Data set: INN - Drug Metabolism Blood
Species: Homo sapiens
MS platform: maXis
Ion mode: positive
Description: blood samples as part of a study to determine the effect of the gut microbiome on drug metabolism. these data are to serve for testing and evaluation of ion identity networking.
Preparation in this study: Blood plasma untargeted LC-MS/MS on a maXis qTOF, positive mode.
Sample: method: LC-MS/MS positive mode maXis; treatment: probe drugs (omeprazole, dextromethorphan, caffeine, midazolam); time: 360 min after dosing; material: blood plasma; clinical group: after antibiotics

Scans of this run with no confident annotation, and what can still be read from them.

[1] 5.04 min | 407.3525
85.0685   9; 138.1833   9; 193.1993   10; 361.3115   9 C24H41O2+ loss of C2H6O; 371.3338   11 C26H43O+ loss of 2 H2O; 389.3398   100 C26H45O2+ loss of H2O; 390.3461   25; 391.3373   11; 405.2970   15; 407.3514   24 precursor
Call: Tentative composition C26H47O3+.

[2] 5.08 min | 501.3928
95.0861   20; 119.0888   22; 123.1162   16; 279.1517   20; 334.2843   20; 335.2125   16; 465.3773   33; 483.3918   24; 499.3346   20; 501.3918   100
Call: Tentative composition C32H53O4+. A better scan would help confirm this.

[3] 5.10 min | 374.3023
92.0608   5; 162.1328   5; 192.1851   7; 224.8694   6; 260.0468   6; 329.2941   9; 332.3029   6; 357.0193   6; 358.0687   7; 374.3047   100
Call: Tentative composition C22H41NNaO2+. This ion alone may not settle the call.

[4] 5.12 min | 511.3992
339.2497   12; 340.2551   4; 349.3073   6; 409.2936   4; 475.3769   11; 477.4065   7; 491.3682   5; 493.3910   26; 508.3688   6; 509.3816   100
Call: Tentative composition C30H55O6+. This ion alone may not settle the call.

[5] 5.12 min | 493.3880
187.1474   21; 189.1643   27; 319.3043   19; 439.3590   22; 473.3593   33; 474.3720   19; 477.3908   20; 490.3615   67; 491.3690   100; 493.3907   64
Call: Tentative composition C30H53O5+.

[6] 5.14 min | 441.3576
111.1192   16; 147.0786   16 C10H11O+; 193.1608   16 C13H21O+; 309.2457   19 C19H33O3+; 375.3239   20 C25H43O2+ loss of CH6O3; 377.3434   73 C25H45O2+ loss of CH2O2 + H2O; 387.3310   60; 389.3465   36; 405.3334   100 C26H45O3+ loss of 2 H2O; 423.3483   47 C26H47O4+ loss of H2O
Call: Tentative composition C26H49O5+.

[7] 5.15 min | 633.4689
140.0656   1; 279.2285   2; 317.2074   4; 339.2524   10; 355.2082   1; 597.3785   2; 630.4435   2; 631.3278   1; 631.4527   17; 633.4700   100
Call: Tentative composition C36H66NaO7+. A better scan would help confirm this.

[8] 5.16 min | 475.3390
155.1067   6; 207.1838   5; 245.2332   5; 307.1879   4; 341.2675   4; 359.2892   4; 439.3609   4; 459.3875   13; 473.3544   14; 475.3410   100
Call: Tentative composition C29H47O5+. A better scan would help confirm this.

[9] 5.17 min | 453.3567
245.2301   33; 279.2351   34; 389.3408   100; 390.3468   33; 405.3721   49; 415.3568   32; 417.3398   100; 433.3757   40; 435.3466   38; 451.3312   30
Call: Tentative composition C27H49O5+. A better scan would help confirm this.

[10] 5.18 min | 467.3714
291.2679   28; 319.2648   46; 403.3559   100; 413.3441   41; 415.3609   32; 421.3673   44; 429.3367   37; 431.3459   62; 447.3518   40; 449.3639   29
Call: Tentative composition C28H51O5+.

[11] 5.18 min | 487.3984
153.1269   68 C10H17O+; 171.1387   49 C10H19O2+; 245.2218   39; 263.2392   41 C18H31O+; 281.2476   71 C18H33O2+; 299.2582   100 C18H35O3+; 395.3567   30 C25H47O3+ loss of C3H8O3; 403.3545   31 C27H47O2+ loss of CH8O4; 473.3575   34; 485.3244   55
Call: Tentative composition C28H55O6+.

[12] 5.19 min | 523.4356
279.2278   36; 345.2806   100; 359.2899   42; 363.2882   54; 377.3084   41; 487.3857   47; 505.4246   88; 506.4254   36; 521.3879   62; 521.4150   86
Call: Mass differences fit H2O to 505.4246.

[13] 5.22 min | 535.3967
223.1675   7 C14H23O2+; 319.2254   9 C20H31O3+; 339.2501   54 C20H35O4+; 340.2552   6; 501.3927   11; 519.4138   6; 521.4329   5; 532.3713   7; 533.3809   32; 535.3973   100 precursor
Call: Tentative composition C32H55O6+. A better scan would help confirm this.

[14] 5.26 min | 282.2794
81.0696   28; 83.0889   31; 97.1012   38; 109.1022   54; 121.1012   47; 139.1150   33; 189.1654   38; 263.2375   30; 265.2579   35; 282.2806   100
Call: Ion formula C18H36NO+; adduct and structure open. Much of the strong signal is not assigned to this ion.

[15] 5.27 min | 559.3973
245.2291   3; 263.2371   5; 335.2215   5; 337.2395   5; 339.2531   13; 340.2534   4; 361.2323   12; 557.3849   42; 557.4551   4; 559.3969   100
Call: Tentative formulas, best first: C29H55N2O8+ (score 0.09, explains 80%).

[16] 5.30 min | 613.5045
209.1525   9 C13H21O2+; 263.2371   13 C18H31O+; 279.2326   100 C18H31O2+; 280.2362   34; 281.2477   56 C18H33O2+; 297.2430   18 C18H33O3+; 299.2585   70 C18H35O3+; 547.4722   15 C35H63O4+ loss of CH6O3; 575.4617   9; 592.4764   11
Call: Tentative composition C36H69O7+.

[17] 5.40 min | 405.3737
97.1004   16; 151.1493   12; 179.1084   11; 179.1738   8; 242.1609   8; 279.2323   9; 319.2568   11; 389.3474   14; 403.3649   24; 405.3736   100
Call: By mass alone: 151.1493 C11H19+, 97.1004 C7H13+.

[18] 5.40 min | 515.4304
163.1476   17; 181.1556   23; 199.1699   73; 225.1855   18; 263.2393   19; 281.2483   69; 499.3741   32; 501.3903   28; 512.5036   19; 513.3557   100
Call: Ion formula C30H59O6+; adduct and structure open. A better scan would help confirm this.

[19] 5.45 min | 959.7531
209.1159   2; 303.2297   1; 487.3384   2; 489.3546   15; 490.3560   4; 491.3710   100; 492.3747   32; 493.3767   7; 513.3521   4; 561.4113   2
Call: Tentative composition C56H104NaO10+.

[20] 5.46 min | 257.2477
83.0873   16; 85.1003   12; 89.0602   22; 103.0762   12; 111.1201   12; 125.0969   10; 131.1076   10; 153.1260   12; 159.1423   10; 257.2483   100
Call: Ion formula C16H33O2+; adduct and structure open.

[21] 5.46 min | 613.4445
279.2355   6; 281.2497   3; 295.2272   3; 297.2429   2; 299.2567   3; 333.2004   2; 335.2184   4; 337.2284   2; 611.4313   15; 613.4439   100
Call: Tentative composition C38H61O6+. A better scan would help confirm this.

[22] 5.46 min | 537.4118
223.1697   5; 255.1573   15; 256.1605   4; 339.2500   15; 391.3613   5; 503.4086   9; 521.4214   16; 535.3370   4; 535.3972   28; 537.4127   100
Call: Ion formula C30H58NaO6+; adduct and structure open. This ion alone may not settle the call.

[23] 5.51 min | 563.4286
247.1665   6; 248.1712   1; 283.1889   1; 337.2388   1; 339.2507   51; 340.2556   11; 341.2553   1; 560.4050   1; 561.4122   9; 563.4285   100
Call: Tentative composition C32H60NaO6+.

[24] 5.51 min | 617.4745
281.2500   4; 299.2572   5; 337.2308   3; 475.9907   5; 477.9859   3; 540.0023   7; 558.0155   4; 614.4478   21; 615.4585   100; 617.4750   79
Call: Tentative composition C36H64NaO6+. What was isolated is the M+2 isotope of that ion.

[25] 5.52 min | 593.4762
279.2333   79 C18H31O2+; 403.3582   38 C27H47O2+; 557.4595   66 C36H61O4+ loss of 2 H2O; 559.4753   32; 573.4540   35; 575.4685   90 C36H63O5+ loss of H2O; 576.4733   46; 577.4792   40; 590.4462   49; 591.4572   100
Call: Ion formula C36H65O6+; adduct and structure open.

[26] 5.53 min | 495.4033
263.2343   38 C18H31O+; 431.3881   67 C29H51O2+ loss of CH2O2 + H2O; 433.4023   70 C29H53O2+ loss of CH2O3; 441.3705   92 C30H49O2+ loss of 3 H2O; 442.3754   56; 459.3843   95 C30H51O3+ loss of 2 H2O; 460.3846   55; 477.3934   100 C30H53O4+ loss of H2O; 492.3746   56; 493.3765   79
Call: Tentative composition C30H55O5+.

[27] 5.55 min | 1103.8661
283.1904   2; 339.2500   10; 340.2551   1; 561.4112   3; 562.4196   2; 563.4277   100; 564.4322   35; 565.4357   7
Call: Tentative composition C64H120NaO12+. This ion alone may not settle the call. Much of the strong signal is not assigned to this ion.

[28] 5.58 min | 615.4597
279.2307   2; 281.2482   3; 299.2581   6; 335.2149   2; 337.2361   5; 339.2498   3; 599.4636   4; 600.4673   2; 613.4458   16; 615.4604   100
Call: Ion C36H64NaO6+, likely [M+Na]+ of C36H64O6; structure open.

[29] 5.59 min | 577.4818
147.1169   22 C11H15+; 165.1276   17 C11H17O+; 183.1402   10 C11H19O2+; 229.1438   10 C12H21O4+; 557.4564   8; 559.4695   17 C36H63O4+ loss of H2O; 560.4719   8; 561.4861   12; 575.4695   10; 577.4819   100 precursor
Call: Tentative composition C36H65O5+.

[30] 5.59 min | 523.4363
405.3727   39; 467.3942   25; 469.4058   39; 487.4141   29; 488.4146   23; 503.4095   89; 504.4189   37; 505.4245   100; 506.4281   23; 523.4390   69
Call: Tentative composition C32H59O5+. This ion alone may not settle the call.

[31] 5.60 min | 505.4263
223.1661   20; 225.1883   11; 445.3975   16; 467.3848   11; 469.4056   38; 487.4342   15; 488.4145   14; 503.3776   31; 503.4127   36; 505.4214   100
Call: Tentative composition C32H57O4+. May be an in-source fragment.

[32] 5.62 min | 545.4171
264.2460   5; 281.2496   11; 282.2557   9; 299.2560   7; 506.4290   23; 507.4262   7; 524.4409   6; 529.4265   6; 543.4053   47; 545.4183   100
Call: Unknown.

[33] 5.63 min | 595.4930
279.2334   44 C18H31O2+; 405.3702   30 C27H49O2+; 557.4543   47; 559.4727   71 C36H63O4+ loss of 2 H2O; 575.4697   100; 576.4719   40; 577.4823   75 C36H65O5+ loss of H2O; 578.4816   31; 592.4647   58; 593.4720   39
Call: Tentative composition C36H67O6+.

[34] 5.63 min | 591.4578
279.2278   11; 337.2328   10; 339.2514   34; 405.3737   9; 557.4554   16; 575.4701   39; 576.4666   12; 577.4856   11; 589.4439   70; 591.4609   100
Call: Tentative formulas, best first: C34H64NaO6+ (score 0.09, explains 86%).
